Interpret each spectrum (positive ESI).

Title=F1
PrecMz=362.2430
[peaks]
70.0660[6] <C4H8N+>,
120.0821[22] <C8H10N+>,
136.0785[5],
137.0640[6],
146.0593[5] <C7H9NNaO+>,
164.0681[5] <C7H11NNaO2+ (C11H22N2O lost)>,
168.0606[7],
192.0722[4],
258.1651[5],
362.2421[100] <precursor>
Interpretation: [M+Na]+ of C18H33N3O3; best candidate, uncertain: O=C1CCCCCNC(=O)CCCCCNC(=O)CCCCCN1. This ion alone may not settle the call. (p = 0.66). RT = 168 s

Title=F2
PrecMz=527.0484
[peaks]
271.0611[100],
272.0646[17],
273.0678[2],
351.0177[38] <C15H11O8S+ (C6H8O6 lost)>,
352.0211[7]
Interpretation: Tentatively O=C(O)C1OC(Oc2cc(O)c3c(=O)cc(-c4ccc(OS(=O)(=O)O)cc4)oc3c2)C(O)C(O)C1O or a related isomer (C21H18O14S, [M+H]+). (p = 0.51). RT = 174 s.
Possible structures for C21H18O14S [M+H]+ (probability): O=C(O)C1OC(Oc2cc(O)c3c(=O)cc(-c4ccc(OS(=O)(=O)O)cc4)oc3c2)C(O)C(O)C1O (0.35); O=C(O)C1OC(Oc2cc(O)c3c(=O)c(-c4ccc(OS(=O)(=O)O)cc4)coc3c2)C(O)C(O)C1O (0.09); O=C(O)C1OC(Oc2ccc(-c3coc4cc(OS(=O)(=O)O)cc(O)c4c3=O)cc2)C(O)C(O)C1O (0.05); none of these (0.51)

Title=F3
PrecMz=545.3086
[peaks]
86.0986[9],
97.0322[6],
110.0726[8] <C5H8N3+>,
116.0720[13] <C5H10NO2+>,
123.0562[17] <C6H7N2O+>,
126.0571[5],
147.0492[4],
155.0821[5] <C7H11N2O2+>,
169.1311[4],
177.0554[6] <C10H9O3+>,
195.1131[15] <C10H15N2O2+>,
208.1441[4],
213.1244[79] <C10H17N2O3+>,
214.1306[10],
215.1322[4],
236.1397[5],
249.0968[4],
267.1073[5] <C6H15N6O6+>,
271.0663[6],
310.1765[100],
311.1791[21],
543.2419[88]
Interpretation: Ion C27H41N6O6+, likely [M+H]+ of C27H40N6O6; structure open. (p = 0.73). RT = 174 s

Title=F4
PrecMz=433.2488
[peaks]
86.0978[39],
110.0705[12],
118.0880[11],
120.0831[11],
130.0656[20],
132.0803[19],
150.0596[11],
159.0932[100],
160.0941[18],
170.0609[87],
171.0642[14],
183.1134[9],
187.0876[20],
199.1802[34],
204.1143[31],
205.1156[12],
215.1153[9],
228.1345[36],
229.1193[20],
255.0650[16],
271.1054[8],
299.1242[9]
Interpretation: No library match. Formula: undetermined. Small ions: 130.0656 C9H8N+, 118.0880 C5H12NO2+, 86.0978 C5H12N+. RT = 185 s

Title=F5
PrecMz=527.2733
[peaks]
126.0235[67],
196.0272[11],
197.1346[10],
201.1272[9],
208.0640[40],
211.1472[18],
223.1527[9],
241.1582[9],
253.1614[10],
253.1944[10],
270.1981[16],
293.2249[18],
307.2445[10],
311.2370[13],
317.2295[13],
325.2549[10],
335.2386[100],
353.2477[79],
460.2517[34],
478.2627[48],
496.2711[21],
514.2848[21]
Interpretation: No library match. Formula: undetermined. RT = 221 s

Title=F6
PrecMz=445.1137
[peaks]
110.0727[2],
120.0816[5],
177.0544[5],
213.0922[2],
254.0603[3],
269.0822[100] <C16H13O4+ (C6H8O6 lost)>,
270.0854[19],
271.0622[12] <C15H11O5+ (C7H10O5 lost)>,
272.0687[3],
333.0785[3]
Interpretation: Tentatively Formononetin 7-O-glucuronide, COc1ccc(-c2coc3cc(OC4OC(C(=O)O)C(O)C(O)C4O)ccc3c2=O)cc1 or a related isomer (C22H20O10, [M+H]+). (p = 0.59). RT = 227 s.
Possible structures for C22H20O10 [M+H]+ (probability): Formononetin 7-O-glucuronide, COc1ccc(-c2coc3cc(OC4OC(C(=O)O)C(O)C(O)C4O)ccc3c2=O)cc1 (0.59); COc1cc2c(=O)c(-c3ccccc3)coc2cc1OC1OC(C(=O)O)C(O)C(O)C1O (0.05); none of these (0.36)

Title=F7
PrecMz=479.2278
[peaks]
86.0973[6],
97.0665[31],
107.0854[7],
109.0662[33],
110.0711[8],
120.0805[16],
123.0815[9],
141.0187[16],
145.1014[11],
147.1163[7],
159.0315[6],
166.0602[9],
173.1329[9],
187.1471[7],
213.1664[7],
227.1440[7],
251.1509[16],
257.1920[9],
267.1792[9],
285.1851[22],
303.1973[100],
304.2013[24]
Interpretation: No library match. Formula: undetermined. Losses from the precursor: C6H8O6 to 303.1973. Small ions: 109.0662 C7H9O+, 97.0665 C6H9O+, 86.0973 C5H12N+. RT = 230 s

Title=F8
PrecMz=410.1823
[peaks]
84.0810[5] <C5H10N+>,
85.0296[5] <C4H5O2+>,
86.0981[3],
130.0529[3],
136.0790[6],
141.0169[3],
161.0952[6],
173.0976[4] <C12H13O+>,
189.0909[6],
189.1289[13] <C13H17O+>,
190.0876[9] <C11H12NO2+>,
190.1284[3],
201.0917[4],
204.1069[3],
217.1254[16] <C14H17O2+ (C6H11NO6 lost)>,
218.1186[43] <C13H16NO2+ (C7H12O6 lost)>,
219.1245[9],
234.1498[100] <C14H20NO2+ (C6H8O6 lost)>,
235.1531[11],
392.1682[3],
408.2747[15],
410.1808[9] <precursor>
Interpretation: Ion C20H28NO8+, likely [M+H]+ of C20H27NO8; structure open. (p = 0.70). RT = 237 s

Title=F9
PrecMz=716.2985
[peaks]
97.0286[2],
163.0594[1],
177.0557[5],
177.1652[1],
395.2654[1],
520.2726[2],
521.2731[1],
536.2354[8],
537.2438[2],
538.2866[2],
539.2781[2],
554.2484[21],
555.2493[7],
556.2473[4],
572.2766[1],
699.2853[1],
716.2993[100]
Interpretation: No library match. Formula: undetermined. Losses from the precursor: C6H10O5 to 554.2484, C6H12O6 to 536.2354. RT = 251 s

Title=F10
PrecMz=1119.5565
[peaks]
127.0400[25] <C6H7O3+>,
141.0203[15] <C6H5O4+>,
145.0510[11] <C6H9O4+>,
169.0512[17] <C8H9O4+>,
187.0605[16] <C8H11O5+>,
205.0713[100] <C8H13O6+>,
206.0749[10],
219.1744[7] <C15H23O+>,
241.0710[10] <C11H13O6+>,
247.0826[9] <C10H15O7+>,
283.0843[8] <C13H15O7+>,
319.1036[7] <C13H19O9+>,
337.1152[11] <C13H21O10+>,
421.3487[39] <C30H45O+>,
422.3494[16],
423.3619[7] <C30H47O+>,
439.3584[36] <C30H47O2+>,
440.3576[10],
455.3505[7],
457.3698[25] <C30H49O3+>,
458.3752[9],
615.3776[8]
Interpretation: Ion C54H87O24+, likely [M+H]+ of C54H86O24; structure open. (p = 0.88). RT = 259 s

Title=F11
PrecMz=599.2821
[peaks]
297.1255[5],
311.1366[5] <C12H23O9+>,
421.2330[13],
423.2514[100] <C25H36NaO4+ (C6H8O6 lost)>,
424.2549[41],
425.2548[5],
439.2569[4] <C20H39O10+ (C11H5Na lost)>,
597.3031[5],
599.2868[10] <precursor>
Interpretation: Best ion formula, uncertain: C31H44NaO10+. A better scan would help confirm this. (p = 0.70). RT = 349 s

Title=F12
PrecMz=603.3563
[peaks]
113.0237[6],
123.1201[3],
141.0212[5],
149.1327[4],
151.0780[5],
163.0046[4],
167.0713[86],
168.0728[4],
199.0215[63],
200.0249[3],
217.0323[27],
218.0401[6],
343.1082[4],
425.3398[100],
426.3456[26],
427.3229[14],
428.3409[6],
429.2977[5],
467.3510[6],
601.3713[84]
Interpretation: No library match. Formula: undetermined. Losses from the precursor: C6H8O6 to 427.3229. Small ions: 113.0237 C5H5O3+. RT = 399 s

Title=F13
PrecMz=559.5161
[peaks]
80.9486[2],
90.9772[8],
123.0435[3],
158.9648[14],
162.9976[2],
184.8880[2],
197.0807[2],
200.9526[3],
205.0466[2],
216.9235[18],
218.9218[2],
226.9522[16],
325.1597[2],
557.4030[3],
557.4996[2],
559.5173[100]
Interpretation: Reads as inorganic or metal-containing ion. (p = 0.80). RT = 671 s

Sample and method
Sample origin: Mus musculus
MS platform: maXis
Health: healthy
Treatment: Salmonella infection
Sex: female
Method: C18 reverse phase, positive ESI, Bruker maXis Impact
Time: day 0
Extract: 50% methanol
Material: feces
Dataset: SEED - Mouse Fecal Samples
Accession: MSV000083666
